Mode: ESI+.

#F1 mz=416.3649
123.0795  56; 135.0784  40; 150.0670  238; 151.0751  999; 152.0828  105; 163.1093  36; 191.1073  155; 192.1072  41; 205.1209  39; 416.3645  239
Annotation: Ranked ion formulas (unconfirmed): C24H51NO2P+ (score 0.12, explains 68%). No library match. Observed at 10.9 min.

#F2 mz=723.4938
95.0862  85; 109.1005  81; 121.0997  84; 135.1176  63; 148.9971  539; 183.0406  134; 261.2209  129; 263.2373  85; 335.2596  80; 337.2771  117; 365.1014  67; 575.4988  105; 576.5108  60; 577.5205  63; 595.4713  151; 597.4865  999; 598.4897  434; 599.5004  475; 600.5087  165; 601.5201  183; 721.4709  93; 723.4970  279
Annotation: [M+Na]+ of C39H73O8P; a weak lead is CCCCCC=CCC=CCCCCCCCC(=O)OCC(COP(=O)(O)OCC)OC(=O)CCCCCCCCCCCCCCC or something close to it. Class: Glycerophospholipids. This ion alone may not settle the call. Estimated probability 0.52. Observed at 10.9 min.
Peak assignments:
  95.0862 = C7H11+
  109.1005 = C8H13+
  135.1176 = C10H15+
  148.9971 = C2H7NaO4P+
  261.2209 = C18H29O+
  263.2373 = C18H31O+
  575.4988 = C35H68NaO4+
  577.5205 = C37H69O4+
  599.5004 = C37H68NaO4+
  723.4970 = C39H73NaO8P+ (precursor)

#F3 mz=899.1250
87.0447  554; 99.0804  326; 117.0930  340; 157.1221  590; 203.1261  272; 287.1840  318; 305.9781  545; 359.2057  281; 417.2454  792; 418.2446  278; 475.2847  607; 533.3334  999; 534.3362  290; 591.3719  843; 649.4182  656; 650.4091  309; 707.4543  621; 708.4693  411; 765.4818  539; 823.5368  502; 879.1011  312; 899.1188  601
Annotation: Low-mass fragments fit 157.1221 C9H17O2+, 99.0804 C6H11O+, 87.0447 C4H7O2+. Formula: undetermined. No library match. Observed at 11.2 min.

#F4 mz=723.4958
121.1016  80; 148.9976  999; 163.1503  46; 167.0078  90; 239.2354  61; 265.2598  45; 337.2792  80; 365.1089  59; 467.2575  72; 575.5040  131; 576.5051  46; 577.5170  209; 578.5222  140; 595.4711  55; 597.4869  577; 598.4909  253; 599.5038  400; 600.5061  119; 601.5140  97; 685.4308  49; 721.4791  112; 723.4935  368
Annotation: Composition C41H72O8P+; not identified further. A better scan would help confirm this. Observed at 11.5 min.

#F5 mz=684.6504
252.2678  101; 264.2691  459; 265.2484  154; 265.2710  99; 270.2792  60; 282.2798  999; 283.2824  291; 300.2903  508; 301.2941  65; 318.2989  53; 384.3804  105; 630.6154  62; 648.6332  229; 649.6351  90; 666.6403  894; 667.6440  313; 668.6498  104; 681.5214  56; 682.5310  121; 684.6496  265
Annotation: Tentatively the lipid Cer 42:0;O4 (C42H85NO5, [M+H]+). Estimated probability 0.53. Observed at 11.6 min.
Peak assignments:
  252.2678 = C17H34N+
  264.2691 = C18H34N+
  270.2792 = C17H36NO+
  282.2798 = C18H36NO+
  300.2903 = C18H38NO2+
  318.2989 = C18H40NO3+
  630.6154 = C42H80NO2+ loss of 3 H2O
  666.6403 = C42H84NO4+ loss of H2O
  684.6496 = C42H86NO5+ (precursor)

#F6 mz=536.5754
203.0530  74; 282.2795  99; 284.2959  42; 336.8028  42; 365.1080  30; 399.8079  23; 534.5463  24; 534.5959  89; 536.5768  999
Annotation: Tentative composition C36H74NO+. A better scan would help confirm this. Observed at 11.8 min.

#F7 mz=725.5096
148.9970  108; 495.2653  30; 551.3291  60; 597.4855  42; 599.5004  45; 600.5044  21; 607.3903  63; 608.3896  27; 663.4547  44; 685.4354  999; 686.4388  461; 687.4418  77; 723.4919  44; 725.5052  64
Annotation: Tentative composition C39H75NaO8P+. Much of the strong signal is not assigned to this ion. Observed at 11.8 min.

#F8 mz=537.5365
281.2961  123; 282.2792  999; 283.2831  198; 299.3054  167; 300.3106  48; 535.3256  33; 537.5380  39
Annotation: [M+H]+ of C34H68N2O2; a weak lead is N-[2-(hexadecanoylamino)ethyl]hexadecanamide, CCCCCCCCCCCCCCCC(=O)NCCNC(=O)CCCCCCCCCCCCCCC or something close to it. Class: Fatty Acyls. Estimated probability 0.68. Observed at 12.0 min.
Peak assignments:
  281.2961 = C18H37N2+
  282.2792 = C18H36NO+
  299.3054 = C18H39N2O+
  537.5380 = C34H69N2O2+ (precursor)
Ranked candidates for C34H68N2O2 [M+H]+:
  N-[2-(hexadecanoylamino)ethyl]hexadecanamide, CCCCCCCCCCCCCCCC(=O)NCCNC(=O)CCCCCCCCCCCCCCC: 68%
  something else: 32%

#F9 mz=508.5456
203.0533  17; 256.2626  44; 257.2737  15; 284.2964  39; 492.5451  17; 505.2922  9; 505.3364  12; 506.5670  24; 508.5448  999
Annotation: Composition C34H70NO+; not identified further. A better scan would help confirm this. Observed at 12.0 min.

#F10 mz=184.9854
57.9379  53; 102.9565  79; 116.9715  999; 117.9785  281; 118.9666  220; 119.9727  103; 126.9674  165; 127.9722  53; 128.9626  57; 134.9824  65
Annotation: Reads as inorganic or metal-containing ion. Estimated probability 0.80. Observed at 12.3 min.

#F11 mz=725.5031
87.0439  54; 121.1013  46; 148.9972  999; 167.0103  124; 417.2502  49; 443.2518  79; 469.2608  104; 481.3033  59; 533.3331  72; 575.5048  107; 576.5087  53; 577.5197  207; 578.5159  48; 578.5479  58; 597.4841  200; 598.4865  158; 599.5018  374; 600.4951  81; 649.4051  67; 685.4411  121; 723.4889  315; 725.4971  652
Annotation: Tentative composition C41H72O8P+. The selected precursor is its M+2 isotope peak. Observed at 12.5 min.

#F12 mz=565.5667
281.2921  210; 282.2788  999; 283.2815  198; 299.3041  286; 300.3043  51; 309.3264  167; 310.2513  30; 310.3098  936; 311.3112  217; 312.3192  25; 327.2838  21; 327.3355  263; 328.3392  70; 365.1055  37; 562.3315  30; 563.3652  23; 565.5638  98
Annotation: [M+H]+ of C36H72N2O2; a weak lead is N-[2-(hexadecanoylamino)ethyl]octadecanamide, CCCCCCCCCCCCCCCCCC(=O)NCCNC(=O)CCCCCCCCCCCCCCC or something close to it. Class: Fatty Acyls. Estimated probability 0.64. Observed at 13.1 min.
Peak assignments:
  282.2788 = C18H36NO+
  299.3041 = C18H39N2O+
  309.3264 = C20H41N2+
  310.3098 = C20H40NO+
  327.3355 = C20H43N2O+
  565.5638 = C36H73N2O2+ (precursor)
Ranked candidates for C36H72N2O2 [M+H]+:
  N-[2-(hexadecanoylamino)ethyl]octadecanamide, CCCCCCCCCCCCCCCCCC(=O)NCCNC(=O)CCCCCCCCCCCCCCC: 64%
  something else: 36%

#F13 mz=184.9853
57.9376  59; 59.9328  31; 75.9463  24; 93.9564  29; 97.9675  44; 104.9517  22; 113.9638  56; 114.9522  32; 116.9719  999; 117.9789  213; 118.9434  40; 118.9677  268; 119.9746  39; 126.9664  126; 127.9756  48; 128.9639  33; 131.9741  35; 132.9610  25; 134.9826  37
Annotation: Reads as inorganic or metal-containing ion. Estimated probability 0.80. Observed at 13.2 min.

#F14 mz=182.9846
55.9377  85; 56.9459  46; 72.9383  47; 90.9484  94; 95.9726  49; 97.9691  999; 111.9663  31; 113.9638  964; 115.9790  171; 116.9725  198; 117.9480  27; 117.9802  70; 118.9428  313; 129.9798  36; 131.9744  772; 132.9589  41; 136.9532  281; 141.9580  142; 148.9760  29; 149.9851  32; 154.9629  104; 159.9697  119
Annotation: Reads as inorganic or metal-containing ion. Estimated probability 0.80. Observed at 13.4 min.

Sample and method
Source given for the study: food metagenome
MS platform: maXis
Material: food
Method: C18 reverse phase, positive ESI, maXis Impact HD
Title: GFOP - Food - Plate1-26;28
Keywords: Food, Global FoodOmics, GFOP, Beverage
